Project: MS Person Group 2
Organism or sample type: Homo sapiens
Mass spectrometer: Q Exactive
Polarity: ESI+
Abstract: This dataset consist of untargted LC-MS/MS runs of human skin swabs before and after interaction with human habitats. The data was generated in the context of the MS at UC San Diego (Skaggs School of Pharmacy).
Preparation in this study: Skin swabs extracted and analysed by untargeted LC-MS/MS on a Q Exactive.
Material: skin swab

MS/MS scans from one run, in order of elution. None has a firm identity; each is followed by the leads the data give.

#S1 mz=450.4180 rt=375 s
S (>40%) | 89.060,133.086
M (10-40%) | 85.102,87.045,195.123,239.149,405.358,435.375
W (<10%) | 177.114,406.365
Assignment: Fragments with one fitting formula: 133.086 C6H13O3+, 89.060 C4H9O2+, 87.045 C4H7O2+, 85.102 C6H13+. No formula scored well. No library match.

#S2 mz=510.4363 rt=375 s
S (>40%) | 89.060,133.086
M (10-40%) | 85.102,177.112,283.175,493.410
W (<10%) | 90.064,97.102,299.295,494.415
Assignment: [M+NH4]+ of C27H56O7; a weak lead is CCCCCCCCCCCCCCCOCCOCCOCCOCCOCCOCCO or something close to it. Likely class: Organooxygen compounds.
Fragment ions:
85.102 = C6H13+
97.102 = C7H13+
283.175 = C12H27O7+
493.410 = C27H57O7+ (NH3 lost)
Possible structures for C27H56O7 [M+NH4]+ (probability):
51% CCCCCCCCCCCCCCCOCCOCCOCCOCCOCCOCCO
49% not listed

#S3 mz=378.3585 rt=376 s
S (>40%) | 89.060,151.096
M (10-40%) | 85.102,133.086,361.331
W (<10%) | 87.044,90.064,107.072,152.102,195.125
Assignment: [M+NH4]+ of C21H44O4; a weak lead is 2-[2-(2-pentadecoxyethoxy)ethoxy]ethanol, CCCCCCCCCCCCCCCOCCOCCOCCO or something close to it. Likely class: Organooxygen compounds.
Fragment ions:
85.102 = C6H13+
87.044 = C4H7O2+
151.096 = C6H15O4+
361.331 = C21H45O4+ (NH3 lost)
Possible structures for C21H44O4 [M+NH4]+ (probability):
66% 2-[2-(2-pentadecoxyethoxy)ethoxy]ethanol, CCCCCCCCCCCCCCCOCCOCCOCCO
34% not listed

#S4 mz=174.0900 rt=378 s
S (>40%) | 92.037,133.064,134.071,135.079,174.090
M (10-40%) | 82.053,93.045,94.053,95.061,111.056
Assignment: Fragments with one fitting formula: 134.071 C7H8N3+. No formula scored well. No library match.

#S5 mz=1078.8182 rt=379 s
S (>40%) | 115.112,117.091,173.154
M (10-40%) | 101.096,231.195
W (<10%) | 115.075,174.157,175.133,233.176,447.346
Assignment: Fragments with one fitting formula: 117.091 C6H13O2+, 115.112 C7H15O+, 115.075 C6H11O2+, 101.096 C6H13O+. No formula scored well. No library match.

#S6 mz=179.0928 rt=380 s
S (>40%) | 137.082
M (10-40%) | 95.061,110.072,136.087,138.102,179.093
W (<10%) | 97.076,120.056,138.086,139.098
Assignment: C8H11N4O+; most likely C8H10N4O as [M+H]+. No structure assigned.
Fragment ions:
95.061 = C5H7N2+ (C3H4N2O lost)
97.076 = C5H9N2+ (C3H2N2O lost)
110.072 = C5H8N3+ (C3H3NO lost)
120.056 = C6H6N3+ (C2H5NO lost)
136.087 = C7H10N3+ (HNCO lost)
137.082 = C6H9N4+ (C2H2O lost)
179.093 = C8H11N4O+ precursor

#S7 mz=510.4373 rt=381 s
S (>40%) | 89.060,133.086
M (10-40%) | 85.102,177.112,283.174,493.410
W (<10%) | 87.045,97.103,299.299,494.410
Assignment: [M+NH4]+ of C27H56O7; a weak lead is CCCCCCCCCCCCCCCOCCOCCOCCOCCOCCOCCO or something close to it. Likely class: Organooxygen compounds.
Fragment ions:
85.102 = C6H13+
87.045 = C4H7O2+
283.174 = C12H27O7+
493.410 = C27H57O7+ (NH3 lost)
Possible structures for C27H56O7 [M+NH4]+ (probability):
51% CCCCCCCCCCCCCCCOCCOCCOCCOCCOCCOCCO
49% not listed

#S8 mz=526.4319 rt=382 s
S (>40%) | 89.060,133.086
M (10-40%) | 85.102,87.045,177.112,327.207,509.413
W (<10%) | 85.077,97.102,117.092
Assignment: C27H60NO8+; most likely C27H56O8 as [M+NH4]+. No structure assigned. Likely class: Organooxygen compounds. A better scan would help confirm this.
Fragment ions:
97.102 = C7H13+
Possible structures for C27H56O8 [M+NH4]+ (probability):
30% CCCCCCCCCCCCCOCCOCCOCCOCCOCCOCCOCCO
14% CC(C)CCCCCCCCCCOCCOCCOCCOCCOCCOCCOCCO
56% not listed

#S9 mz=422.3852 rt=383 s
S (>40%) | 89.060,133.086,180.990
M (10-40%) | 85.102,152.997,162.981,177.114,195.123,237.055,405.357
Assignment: [M+NH4]+ of C23H48O5; a weak lead is 2-[2-[2-(2-pentadecoxyethoxy)ethoxy]ethoxy]ethanol, CCCCCCCCCCCCCCCOCCOCCOCCOCCO or something close to it. Likely class: Organooxygen compounds.
Fragment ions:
85.102 = C6H13+
195.123 = C8H19O5+
405.357 = C23H49O5+ (NH3 lost)
Possible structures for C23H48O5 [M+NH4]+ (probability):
51% 2-[2-[2-(2-pentadecoxyethoxy)ethoxy]ethoxy]ethanol, CCCCCCCCCCCCCCCOCCOCCOCCOCCO
49% not listed

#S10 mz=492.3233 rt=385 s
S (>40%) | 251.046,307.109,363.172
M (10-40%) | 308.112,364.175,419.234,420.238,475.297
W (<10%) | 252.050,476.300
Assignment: Tentatively bis(2,4-ditert-butylphenyl) hydrogen phosphate, CC(C)(C)c1ccc(OP(=O)(O)Oc2ccc(C(C)(C)C)cc2C(C)(C)C)c(C(C)(C)C)c1 (C28H43O4P, [M+NH4]+). Likely class: Organic phosphoric acids and derivatives.
Fragment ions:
251.046 = C12H12O4P+
307.109 = C16H20O4P+
363.172 = C20H28O4P+
419.234 = C24H36O4P+ (C4H11N lost)
475.297 = C28H44O4P+ (NH3 lost)
Possible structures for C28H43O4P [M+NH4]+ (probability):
64% bis(2,4-ditert-butylphenyl) hydrogen phosphate, CC(C)(C)c1ccc(OP(=O)(O)Oc2ccc(C(C)(C)C)cc2C(C)(C)C)c(C(C)(C)C)c1
4% bis(2,6-ditert-butylphenyl) hydrogen phosphate, CC(C)(C)c1cccc(C(C)(C)C)c1OP(=O)(O)Oc1c(C(C)(C)C)cccc1C(C)(C)C
3% bis(3,5-ditert-butylphenyl) hydrogen phosphate, CC(C)(C)c1cc(OP(=O)(O)Oc2cc(C(C)(C)C)cc(C(C)(C)C)c2)cc(C(C)(C)C)c1
29% not listed

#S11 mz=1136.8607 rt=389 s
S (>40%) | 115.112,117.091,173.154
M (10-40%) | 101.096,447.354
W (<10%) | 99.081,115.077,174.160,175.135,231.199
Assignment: Fragments with one fitting formula: 117.091 C6H13O2+, 115.112 C7H15O+, 101.096 C6H13O+, 99.081 C6H11O+. No formula scored well. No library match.

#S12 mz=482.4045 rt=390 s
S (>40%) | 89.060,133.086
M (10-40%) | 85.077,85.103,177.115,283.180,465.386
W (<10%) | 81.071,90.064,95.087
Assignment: Ion formula C25H56NO7+; adduct and structure open. Likely class: Organooxygen compounds. A better scan would help confirm this.
Fragment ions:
95.087 = C7H11+

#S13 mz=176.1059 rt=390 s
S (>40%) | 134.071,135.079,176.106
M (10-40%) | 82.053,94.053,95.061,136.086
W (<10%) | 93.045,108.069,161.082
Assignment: Best ion formula, uncertain: C11H14NO+. A better scan would help confirm this.

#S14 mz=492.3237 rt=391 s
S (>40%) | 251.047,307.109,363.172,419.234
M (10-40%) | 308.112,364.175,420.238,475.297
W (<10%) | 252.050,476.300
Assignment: Tentatively bis(2,4-ditert-butylphenyl) hydrogen phosphate, CC(C)(C)c1ccc(OP(=O)(O)Oc2ccc(C(C)(C)C)cc2C(C)(C)C)c(C(C)(C)C)c1 (C28H43O4P, [M+NH4]+). Likely class: Organic phosphoric acids and derivatives.
Fragment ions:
251.047 = C12H12O4P+
307.109 = C16H20O4P+
363.172 = C20H28O4P+
419.234 = C24H36O4P+ (C4H11N lost)
475.297 = C28H44O4P+ (NH3 lost)
Possible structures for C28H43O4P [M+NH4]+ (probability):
64% bis(2,4-ditert-butylphenyl) hydrogen phosphate, CC(C)(C)c1ccc(OP(=O)(O)Oc2ccc(C(C)(C)C)cc2C(C)(C)C)c(C(C)(C)C)c1
4% bis(2,6-ditert-butylphenyl) hydrogen phosphate, CC(C)(C)c1cccc(C(C)(C)C)c1OP(=O)(O)Oc1c(C(C)(C)C)cccc1C(C)(C)C
3% bis(3,5-ditert-butylphenyl) hydrogen phosphate, CC(C)(C)c1cc(OP(=O)(O)Oc2cc(C(C)(C)C)cc(C(C)(C)C)c2)cc(C(C)(C)C)c1
29% not listed

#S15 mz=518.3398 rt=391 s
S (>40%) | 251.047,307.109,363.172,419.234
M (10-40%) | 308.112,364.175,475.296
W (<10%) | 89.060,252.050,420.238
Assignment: Best ion formula, uncertain: C30H49NO4P+.
Fragment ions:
251.047 = C12H12O4P+
307.109 = C16H20O4P+
363.172 = C20H28O4P+
419.234 = C24H36O4P+ (C6H13N lost)
475.296 = C28H44O4P+ (C2H5N lost)

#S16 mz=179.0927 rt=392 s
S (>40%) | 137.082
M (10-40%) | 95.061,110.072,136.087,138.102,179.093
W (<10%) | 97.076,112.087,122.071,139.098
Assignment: C8H11N4O+; most likely C8H10N4O as [M+H]+. No structure assigned.
Fragment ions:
95.061 = C5H7N2+ (C3H4N2O lost)
97.076 = C5H9N2+ (C3H2N2O lost)
110.072 = C5H8N3+ (C3H3NO lost)
112.087 = C5H10N3+ (C3HNO lost)
122.071 = C6H8N3+ (C2H3NO lost)
136.087 = C7H10N3+ (HNCO lost)
137.082 = C6H9N4+ (C2H2O lost)
179.093 = C8H11N4O+ precursor

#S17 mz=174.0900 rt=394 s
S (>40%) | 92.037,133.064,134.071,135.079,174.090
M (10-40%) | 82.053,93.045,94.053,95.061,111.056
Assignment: Fragments with one fitting formula: 134.071 C7H8N3+, 95.061 C5H7N2+. No formula scored well. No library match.

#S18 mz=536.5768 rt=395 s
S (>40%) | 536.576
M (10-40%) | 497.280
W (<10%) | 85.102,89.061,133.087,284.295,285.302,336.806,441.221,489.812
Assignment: Best ion formula, uncertain: C36H74NO+.

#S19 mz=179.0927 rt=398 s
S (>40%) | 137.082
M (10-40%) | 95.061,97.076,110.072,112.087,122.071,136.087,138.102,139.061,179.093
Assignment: C8H11N4O+; most likely C8H10N4O as [M+H]+. No structure assigned.
Fragment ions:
95.061 = C5H7N2+ (C3H4N2O lost)
97.076 = C5H9N2+ (C3H2N2O lost)
110.072 = C5H8N3+ (C3H3NO lost)
112.087 = C5H10N3+ (C3HNO lost)
122.071 = C6H8N3+ (C2H3NO lost)
136.087 = C7H10N3+ (HNCO lost)
137.082 = C6H9N4+ (C2H2O lost)
139.061 = C5H7N4O+ (C3H4 lost)
179.093 = C8H11N4O+ precursor

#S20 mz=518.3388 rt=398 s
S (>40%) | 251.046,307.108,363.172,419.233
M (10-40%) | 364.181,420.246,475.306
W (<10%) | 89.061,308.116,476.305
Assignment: Best ion formula, uncertain: C30H49NO4P+.
Fragment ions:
251.046 = C12H12O4P+
307.108 = C16H20O4P+
363.172 = C20H28O4P+
364.181 = C20H29O4P+•
419.233 = C24H36O4P+ (C6H13N lost)
Possible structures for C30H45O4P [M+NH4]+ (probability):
18% C=COP(=O)(Oc1ccc(C(C)(C)C)cc1C(C)(C)C)Oc1ccc(C(C)(C)C)cc1C(C)(C)C (in silico)
82% not listed

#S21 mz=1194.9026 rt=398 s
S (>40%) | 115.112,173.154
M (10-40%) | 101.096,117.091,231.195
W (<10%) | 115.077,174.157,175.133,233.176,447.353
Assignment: Fragments with one fitting formula: 117.091 C6H13O2+, 115.112 C7H15O+, 101.096 C6H13O+. No formula scored well. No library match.

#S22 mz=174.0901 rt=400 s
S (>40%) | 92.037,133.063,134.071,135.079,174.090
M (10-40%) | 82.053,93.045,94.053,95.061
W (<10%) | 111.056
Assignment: Fragments with one fitting formula: 134.071 C7H8N3+. No formula scored well. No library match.

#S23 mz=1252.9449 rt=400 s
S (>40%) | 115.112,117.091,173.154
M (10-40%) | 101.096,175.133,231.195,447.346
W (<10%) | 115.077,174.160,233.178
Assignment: Fragments with one fitting formula: 117.091 C6H13O2+, 115.112 C7H15O+, 101.096 C6H13O+. No formula scored well. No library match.

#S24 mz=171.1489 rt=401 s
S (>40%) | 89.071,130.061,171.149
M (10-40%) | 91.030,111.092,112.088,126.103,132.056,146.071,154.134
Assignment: Best ion formula, uncertain: C9H19N2O+. A better scan would help confirm this.

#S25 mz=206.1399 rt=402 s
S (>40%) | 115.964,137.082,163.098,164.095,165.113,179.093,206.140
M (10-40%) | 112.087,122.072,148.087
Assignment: Best ion formula, uncertain: C10H16N5+.
Fragment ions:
112.087 = C5H10N3+ (C5H6N2 lost)
122.072 = C6H8N3+ (C4H8N2 lost)
137.082 = C6H9N4+ (C4H7N lost)
148.087 = C8H10N3+ (C2H6N2 lost)
163.098 = C8H11N4+ (C2H5N lost)
165.113 = C8H13N4+ (C2H3N lost)
206.140 = C10H16N5+ precursor

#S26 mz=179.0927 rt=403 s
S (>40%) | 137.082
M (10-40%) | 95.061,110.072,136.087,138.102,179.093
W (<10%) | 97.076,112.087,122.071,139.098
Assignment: C8H11N4O+; most likely C8H10N4O as [M+H]+. No structure assigned.
Fragment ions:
95.061 = C5H7N2+ (C3H4N2O lost)
97.076 = C5H9N2+ (C3H2N2O lost)
110.072 = C5H8N3+ (C3H3NO lost)
112.087 = C5H10N3+ (C3HNO lost)
122.071 = C6H8N3+ (C2H3NO lost)
136.087 = C7H10N3+ (HNCO lost)
137.082 = C6H9N4+ (C2H2O lost)
179.093 = C8H11N4O+ precursor

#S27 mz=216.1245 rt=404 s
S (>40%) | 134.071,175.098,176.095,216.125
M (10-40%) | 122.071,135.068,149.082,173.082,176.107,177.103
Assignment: Best ion formula, uncertain: C11H14N5+. The call may need more than this one scan.

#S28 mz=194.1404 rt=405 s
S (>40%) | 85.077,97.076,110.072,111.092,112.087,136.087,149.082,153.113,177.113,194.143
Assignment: Losses from the precursor: NH3 to 177.113, C2H7N to 149.082. Candidate ion formulas, none certain: C9H16N5+ 0.84. Top candidate: [M+H]+ of C9H15N5. If C9H16N5+: assigned ions: 153.113 C7H13N4+, 149.082 C7H9N4+, 136.087 C7H10N3+, 112.087 C5H10N3+, 111.092 C6H11N2+, 110.072 C5H8N3+, 97.076 C5H9N2+, 85.077 C4H9N2+. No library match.

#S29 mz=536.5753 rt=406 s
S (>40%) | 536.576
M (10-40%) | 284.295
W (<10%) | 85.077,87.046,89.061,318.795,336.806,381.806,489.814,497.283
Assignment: Best ion formula, uncertain: C36H74NO+.

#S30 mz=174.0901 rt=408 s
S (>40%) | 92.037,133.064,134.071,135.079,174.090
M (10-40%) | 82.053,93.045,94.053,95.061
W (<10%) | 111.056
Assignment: Fragments with one fitting formula: 134.071 C7H8N3+. No formula scored well. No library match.

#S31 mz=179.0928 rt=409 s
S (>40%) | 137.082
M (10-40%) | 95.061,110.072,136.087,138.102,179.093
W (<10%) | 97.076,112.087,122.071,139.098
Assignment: C8H11N4O+; most likely C8H10N4O as [M+H]+. No structure assigned.
Fragment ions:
95.061 = C5H7N2+ (C3H4N2O lost)
97.076 = C5H9N2+ (C3H2N2O lost)
110.072 = C5H8N3+ (C3H3NO lost)
112.087 = C5H10N3+ (C3HNO lost)
122.071 = C6H8N3+ (C2H3NO lost)
136.087 = C7H10N3+ (HNCO lost)
137.082 = C6H9N4+ (C2H2O lost)
179.093 = C8H11N4O+ precursor

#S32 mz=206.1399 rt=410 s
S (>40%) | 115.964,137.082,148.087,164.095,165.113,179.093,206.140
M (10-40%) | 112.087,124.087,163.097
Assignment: Best ion formula, uncertain: C10H16N5+.
Fragment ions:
112.087 = C5H10N3+ (C5H6N2 lost)
124.087 = C6H10N3+ (C4H6N2 lost)
137.082 = C6H9N4+ (C4H7N lost)
148.087 = C8H10N3+ (C2H6N2 lost)
163.097 = C8H11N4+ (C2H5N lost)
165.113 = C8H13N4+ (C2H3N lost)
206.140 = C10H16N5+ precursor

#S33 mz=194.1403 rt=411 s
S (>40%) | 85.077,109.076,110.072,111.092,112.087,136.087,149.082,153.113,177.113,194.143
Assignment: Losses from the precursor: NH3 to 177.113, C2H7N to 149.082. Candidate ion formulas, none certain: C9H16N5+ 0.89. Top candidate: [M+H]+ of C9H15N5. If C9H16N5+: main product ions: 153.113 C7H13N4+, 149.082 C7H9N4+, 136.087 C7H10N3+, 112.087 C5H10N3+, 111.092 C6H11N2+, 110.072 C5H8N3+, 109.076 C6H9N2+, 85.077 C4H9N2+. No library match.

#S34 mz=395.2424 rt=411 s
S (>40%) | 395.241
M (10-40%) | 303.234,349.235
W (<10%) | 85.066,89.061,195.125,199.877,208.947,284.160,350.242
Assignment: Best ion formula, uncertain: C20H36NaO6+. A better scan would help confirm this.
Fragment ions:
303.234 = C20H31O2+ (H5NaO4 lost)
349.235 = C19H34NaO4+ (CH2O2 lost)
395.241 = C20H36NaO6+ precursor
